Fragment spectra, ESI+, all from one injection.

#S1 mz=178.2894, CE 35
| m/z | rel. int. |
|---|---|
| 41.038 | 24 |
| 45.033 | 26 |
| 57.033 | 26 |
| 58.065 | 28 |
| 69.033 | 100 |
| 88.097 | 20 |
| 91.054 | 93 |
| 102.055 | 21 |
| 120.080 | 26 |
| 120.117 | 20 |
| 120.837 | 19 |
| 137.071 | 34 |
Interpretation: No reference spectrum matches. No confident formula. The spectrum may be mixed. Eluted at 187 s.

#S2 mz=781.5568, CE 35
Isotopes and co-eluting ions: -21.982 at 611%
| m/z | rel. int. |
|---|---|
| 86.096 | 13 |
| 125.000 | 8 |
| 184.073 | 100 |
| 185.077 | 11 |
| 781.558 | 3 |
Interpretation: Lipid PC 36:5 (C44H78NO8P, [M+H]+); chains and positions are not fixed. The selected precursor is its M+1 isotope peak. Eluted at 187 s.

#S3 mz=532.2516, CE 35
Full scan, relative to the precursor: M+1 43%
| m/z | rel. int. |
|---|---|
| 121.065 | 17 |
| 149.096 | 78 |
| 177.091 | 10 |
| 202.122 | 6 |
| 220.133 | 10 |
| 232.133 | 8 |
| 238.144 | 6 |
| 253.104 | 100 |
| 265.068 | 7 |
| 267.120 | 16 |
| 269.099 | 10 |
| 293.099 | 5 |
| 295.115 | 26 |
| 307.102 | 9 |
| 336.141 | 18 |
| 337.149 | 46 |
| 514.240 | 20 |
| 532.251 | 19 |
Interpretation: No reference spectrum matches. Formula candidates: C26H39NNaO9+, score 0.78. The first would be C26H39NO9 as [M+Na]+. If C26H39NNaO9+: fragments: 514.240 C26H37NNaO8+, 337.149 C14H25O9+, 336.141 C15H23NNaO6+, 295.115 C13H20NaO6+, 293.099 C13H18NaO6+, 269.099 C11H18NaO6+, 267.120 C12H20NaO5+, 265.068 C11H14NaO6+, 253.104 C11H18NaO5+, 238.144 C13H20NO3+, 232.133 C14H18NO2+, 220.133 C13H18NO2+, 202.122 C13H16NO+, 177.091 C11H13O2+, 149.096 C10H13O+, 121.065 C8H9O+. Neutral losses: H2O to 514.240. Eluted at 188 s.

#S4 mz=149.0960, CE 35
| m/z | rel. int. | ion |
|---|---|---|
| 40.020 | 4 |  |
| 41.038 | 13 | C3H5+ (loss of C7H8O) |
| 42.034 | 4 |  |
| 65.038 | 11 | C5H5+ (loss of C5H8O) |
| 77.038 | 11 | C6H5+ (loss of C4H8O) |
| 78.046 | 10 |  |
| 91.054 | 47 | C7H7+ (loss of C3H6O) |
| 93.053 | 5 |  |
| 93.070 | 7 | C7H9+ (loss of C3H4O) |
| 94.041 | 12 | C6H6O+• |
| 95.049 | 21 | C6H7O+ (loss of C4H6) |
| 104.049 | 100 |  |
| 105.033 | 9 | C7H5O+ (loss of C3H8) |
| 109.064 | 22 | C7H9O+ (loss of C3H4) |
| 121.064 | 68 | C8H9O+ (loss of C2H4) |
| 131.060 | 26 |  |
| 132.044 | 25 |  |
| 149.096 | 36 | C10H13O+ (precursor) |
Interpretation: Ion formula C10H13O+; adduct and structure open. Eluted at 190 s.
Ranked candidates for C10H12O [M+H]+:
Anethole, CC=Cc1ccc(OC)cc1, p=0.29
not listed, p=0.71

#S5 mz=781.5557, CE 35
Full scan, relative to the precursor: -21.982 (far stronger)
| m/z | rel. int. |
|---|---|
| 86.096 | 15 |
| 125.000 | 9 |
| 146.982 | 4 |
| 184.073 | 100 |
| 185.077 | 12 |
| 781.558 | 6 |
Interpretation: Lipid PC 36:5 (C44H78NO8P, [M+H]+); chains and positions are not fixed. The selected precursor is its M+1 isotope peak. Eluted at 192 s.

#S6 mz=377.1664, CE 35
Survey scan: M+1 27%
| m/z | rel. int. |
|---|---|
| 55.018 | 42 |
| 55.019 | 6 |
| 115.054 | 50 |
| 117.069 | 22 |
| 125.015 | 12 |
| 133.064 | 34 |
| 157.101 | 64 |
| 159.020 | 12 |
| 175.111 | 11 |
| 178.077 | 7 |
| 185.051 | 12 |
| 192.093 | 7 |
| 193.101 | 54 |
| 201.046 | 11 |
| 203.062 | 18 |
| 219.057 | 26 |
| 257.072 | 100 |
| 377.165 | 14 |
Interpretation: Best ion formula, uncertain: C24H26O2P+. Eluted at 193 s.

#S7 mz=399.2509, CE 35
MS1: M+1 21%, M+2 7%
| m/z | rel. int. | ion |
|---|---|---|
| 55.054 | 43 | C4H7+ |
| 57.070 | 79 | C4H9+ |
| 59.049 | 5 | C3H7O+ |
| 83.085 | 35 | C6H11+ |
| 85.028 | 9 | C4H5O2+ |
| 87.044 | 2 |  |
| 98.984 | 20 | H4O4P+ |
| 101.096 | 20 | C6H13O+ |
| 125.000 | 7 | C2H6O4P+ |
| 143.010 | 14 | C2H8O5P+ |
| 199.073 | 100 | C6H16O5P+ |
| 207.927 | 3 |  |
| 276.877 | 2 |  |
| 299.162 | 27 |  |
| 399.251 | 4 | C18H40O7P+ (precursor) |
Interpretation: [M+H]+ of C18H39O7P; best candidate, uncertain: Tri(butoxyethyl)phosphate, CCCCOCCOP(=O)(OCCOCCCC)OCCOCCCC. Likely class: Organic phosphoric acids and derivatives. Eluted at 188 s.
Ranked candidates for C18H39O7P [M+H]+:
Tri(butoxyethyl)phosphate, CCCCOCCOP(=O)(OCCOCCCC)OCCOCCCC, p=0.55
not listed, p=0.45

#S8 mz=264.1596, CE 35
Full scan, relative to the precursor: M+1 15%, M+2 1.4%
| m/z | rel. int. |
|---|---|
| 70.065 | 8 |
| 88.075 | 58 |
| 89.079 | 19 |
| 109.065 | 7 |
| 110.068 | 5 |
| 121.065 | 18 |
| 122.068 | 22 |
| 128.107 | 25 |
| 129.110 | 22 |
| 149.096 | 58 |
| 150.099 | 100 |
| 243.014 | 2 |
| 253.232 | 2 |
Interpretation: Likely formula C15H21NO3 ([M+H]+, ion C15H22NO3+). Much of the strong signal is not assigned to this ion. Eluted at 191 s.

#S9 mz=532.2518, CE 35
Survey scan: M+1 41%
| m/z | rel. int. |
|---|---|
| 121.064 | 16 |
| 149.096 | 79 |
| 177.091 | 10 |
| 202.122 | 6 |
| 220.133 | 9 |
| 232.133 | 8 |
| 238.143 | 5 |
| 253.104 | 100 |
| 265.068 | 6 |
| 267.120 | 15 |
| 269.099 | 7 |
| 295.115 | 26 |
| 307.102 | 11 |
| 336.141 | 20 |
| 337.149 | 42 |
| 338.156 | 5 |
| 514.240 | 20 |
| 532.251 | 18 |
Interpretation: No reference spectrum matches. Formula candidates: C26H39NNaO9+, score 0.78. The first would be C26H39NO9 as [M+Na]+. If C26H39NNaO9+: main product ions: 514.240 C26H37NNaO8+, 338.156 C15H25NNaO6+, 337.149 C14H25O9+, 336.141 C15H23NNaO6+, 307.102 C12H19O9+, 295.115 C13H20NaO6+, 269.099 C11H18NaO6+, 267.120 C12H20NaO5+, 265.068 C11H14NaO6+, 253.104 C11H18NaO5+, 238.143 C13H20NO3+, 232.133 C14H18NO2+, 220.133 C13H18NO2+, 202.122 C13H16NO+, 177.091 C11H13O2+, 149.096 C10H13O+, 121.064 C8H9O+. Neutral losses: H2O to 514.240. Eluted at 194 s.

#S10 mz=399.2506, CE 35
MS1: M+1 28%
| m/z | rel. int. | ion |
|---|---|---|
| 55.054 | 43 | C4H7+ |
| 57.070 | 88 | C4H9+ |
| 59.049 | 4 | C3H7O+ |
| 73.028 | 3 |  |
| 83.085 | 35 | C6H11+ |
| 85.028 | 9 | C4H5O2+ |
| 87.044 | 3 |  |
| 98.984 | 20 | H4O4P+ |
| 101.096 | 18 | C6H13O+ |
| 124.999 | 6 | C2H6O4P+ |
| 143.010 | 11 | C2H8O5P+ |
| 199.073 | 100 | C6H16O5P+ |
| 225.088 | 2 |  |
| 299.162 | 26 |  |
| 399.250 | 3 | C18H40O7P+ (precursor) |
Interpretation: [M+H]+ of C18H39O7P; best candidate, uncertain: Tri(butoxyethyl)phosphate, CCCCOCCOP(=O)(OCCOCCCC)OCCOCCCC. Likely class: Organic phosphoric acids and derivatives. Eluted at 193 s.
Ranked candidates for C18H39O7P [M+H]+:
Tri(butoxyethyl)phosphate, CCCCOCCOP(=O)(OCCOCCCC)OCCOCCCC, p=0.55
not listed, p=0.45

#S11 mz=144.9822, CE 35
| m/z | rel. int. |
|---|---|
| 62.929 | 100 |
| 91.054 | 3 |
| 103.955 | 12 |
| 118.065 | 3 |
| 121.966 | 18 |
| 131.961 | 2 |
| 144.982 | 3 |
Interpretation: Reads as inorganic or metal-containing ion. Eluted at 188 s.

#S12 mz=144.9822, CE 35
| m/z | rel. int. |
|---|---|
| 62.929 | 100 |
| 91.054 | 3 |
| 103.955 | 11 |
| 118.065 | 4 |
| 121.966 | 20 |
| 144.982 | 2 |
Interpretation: Reads as inorganic or metal-containing ion. Eluted at 194 s.

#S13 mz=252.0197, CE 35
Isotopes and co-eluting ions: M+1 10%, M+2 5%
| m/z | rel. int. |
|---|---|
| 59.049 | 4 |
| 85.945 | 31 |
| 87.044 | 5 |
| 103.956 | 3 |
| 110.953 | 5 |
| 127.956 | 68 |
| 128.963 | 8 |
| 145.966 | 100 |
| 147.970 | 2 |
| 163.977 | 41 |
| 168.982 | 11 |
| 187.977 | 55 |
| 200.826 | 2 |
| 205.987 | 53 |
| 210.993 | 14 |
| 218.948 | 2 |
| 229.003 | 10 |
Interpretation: Reads as inorganic or metal-containing ion. Eluted at 191 s.

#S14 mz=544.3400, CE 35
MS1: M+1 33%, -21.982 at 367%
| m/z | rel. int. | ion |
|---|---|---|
| 86.096 | 20 | C5H12N+ |
| 104.107 | 58 | C5H14NO+ |
| 125.000 | 9 | C2H6O4P+ |
| 184.073 | 100 | C5H15NO4P+ |
| 544.339 | 8 | C28H51NO7P+ (precursor) |
Interpretation: A weak lead: LPC 20:4, C28H50NO7P, [M+H]+. Eluted at 190 s.

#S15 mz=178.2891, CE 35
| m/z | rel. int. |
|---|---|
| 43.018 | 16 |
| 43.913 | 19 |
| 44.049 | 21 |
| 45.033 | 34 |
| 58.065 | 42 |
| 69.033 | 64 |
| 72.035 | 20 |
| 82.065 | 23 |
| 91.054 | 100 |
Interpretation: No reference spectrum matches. No confident formula. The spectrum may be mixed. Eluted at 192 s.

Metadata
Source: Homo sapiens
Mass spectrometer: Thermo Orbitrap Fusion Lumos Tribrid
Treatment: CD19 CAR T cell therapy
Material: bone marrow serum
Clinical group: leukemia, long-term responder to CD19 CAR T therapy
Time: day 28 after CAR T infusion
Method: HILIC positive
Sample: outcome: Long-term responders
Dataset: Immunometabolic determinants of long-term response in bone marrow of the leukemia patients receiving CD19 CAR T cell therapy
